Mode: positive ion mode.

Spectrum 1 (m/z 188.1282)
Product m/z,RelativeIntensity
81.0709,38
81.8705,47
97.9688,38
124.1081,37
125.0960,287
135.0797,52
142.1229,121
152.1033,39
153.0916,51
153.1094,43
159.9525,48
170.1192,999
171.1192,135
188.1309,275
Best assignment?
Ion formula C9H18NO3+; adduct and structure open. This scan alone may not settle the call. RT = 138 s

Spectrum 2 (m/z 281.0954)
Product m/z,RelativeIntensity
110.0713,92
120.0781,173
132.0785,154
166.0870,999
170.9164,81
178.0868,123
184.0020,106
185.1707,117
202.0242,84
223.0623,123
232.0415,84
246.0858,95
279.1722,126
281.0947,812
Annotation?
Tentative composition C13H17N2O3S+. This scan alone may not settle the call. RT = 136 s.
Possible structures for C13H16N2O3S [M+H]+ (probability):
  3-phenyl-2-(1,3-thiazolidine-4-carbonylamino)propanoic acid, O=C(O)C(Cc1ccccc1)NC(=O)C1CSCN1: 7%
  O=C(O)C(Cc1ccccc1)NC(=O)C1NCCS1 (in silico): 7%
  something else: 86%
Peaks:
  166.0870 C9H12NO2+
  178.0868 C10H12NO2+
  281.0947 C13H17N2O3S+ (precursor)

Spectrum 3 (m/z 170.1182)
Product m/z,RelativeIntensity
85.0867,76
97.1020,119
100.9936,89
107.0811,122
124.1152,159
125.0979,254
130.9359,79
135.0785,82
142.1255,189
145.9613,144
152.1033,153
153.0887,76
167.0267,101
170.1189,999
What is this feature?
Ion formula C9H16NO2+; adduct and structure open. RT = 138 s

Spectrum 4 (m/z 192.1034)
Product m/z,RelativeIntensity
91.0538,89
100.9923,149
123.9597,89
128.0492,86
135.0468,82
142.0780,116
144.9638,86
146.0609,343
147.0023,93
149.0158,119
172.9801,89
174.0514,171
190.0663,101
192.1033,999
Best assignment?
Tentative composition C11H14NO2+. This scan alone may not settle the call. RT = 129 s

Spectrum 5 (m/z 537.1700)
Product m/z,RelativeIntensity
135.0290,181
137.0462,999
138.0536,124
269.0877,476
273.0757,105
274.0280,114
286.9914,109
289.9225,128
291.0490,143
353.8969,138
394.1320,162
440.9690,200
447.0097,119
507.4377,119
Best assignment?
[2M+H]+ of C10H12N4O5; best candidate, uncertain: Inosine, O=c1nc[nH]c2c1ncn2C1OC(CO)C(O)C1O. This ion alone may not settle the call. RT = 38 s.
Peaks:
  135.0290 C4H7O5+
  137.0462 C5H5N4O+
  138.0536 C5H6N4O+•
  291.0490 C10H7N6O5+
  394.1320 C11H20N7O9+

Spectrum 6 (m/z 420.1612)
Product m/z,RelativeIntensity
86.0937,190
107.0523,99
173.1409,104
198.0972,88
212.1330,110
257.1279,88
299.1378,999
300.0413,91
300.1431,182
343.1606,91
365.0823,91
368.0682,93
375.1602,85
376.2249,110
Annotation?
No confident match or formula. RT = 174 s

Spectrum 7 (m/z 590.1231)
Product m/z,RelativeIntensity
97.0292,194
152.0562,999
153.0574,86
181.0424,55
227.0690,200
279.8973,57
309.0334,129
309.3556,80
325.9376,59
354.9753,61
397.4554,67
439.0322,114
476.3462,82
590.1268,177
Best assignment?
Tentative composition C19H25N7O13P+. RT = 81 s.
Possible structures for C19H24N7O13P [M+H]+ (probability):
  Nc1nc2c(ncn2C2OC(COP(=O)(O)OCC3OC(n4ccc(=O)[nH]c4=O)C(O)C3O)C(O)C2O)c(=O)[nH]1: 22%
  Nc1nc2c(ncn2C2OC(CO)C(OP(=O)(O)OCC3OC(n4ccc(=O)[nH]c4=O)C(O)C3O)C2O)c(=O)[nH]1: 10%
  Nc1nc2c(ncn2C2OC(COP(=O)(O)OC3C(CO)OC(n4ccc(=O)[nH]c4=O)C3O)C(O)C2O)c(=O)[nH]1: 5%
  Nc1nc2c(ncn2C2OC(CO)C(O)C2OP(=O)(O)OC2C(O)C(CO)OC2n2ccc(=O)[nH]c2=O)c(=O)[nH]1: 4%
  something else: 59%
Peaks:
  97.0292 C5H5O2+
  590.1268 C19H25N7O13P+ (precursor)

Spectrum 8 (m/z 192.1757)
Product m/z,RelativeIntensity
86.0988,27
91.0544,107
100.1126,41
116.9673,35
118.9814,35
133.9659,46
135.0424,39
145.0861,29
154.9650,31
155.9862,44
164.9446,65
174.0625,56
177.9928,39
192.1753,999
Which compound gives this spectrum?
Ion formula C13H22N+; adduct and structure open. This scan alone may not settle the call. RT = 113 s

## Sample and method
Species: Mus musculus
Instrument: maXis
Preparation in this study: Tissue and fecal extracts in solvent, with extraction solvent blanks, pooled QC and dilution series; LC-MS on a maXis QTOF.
Material: fetal intestine
Treatment: Streptococcus with saline
Project: CalTech murine model autism study
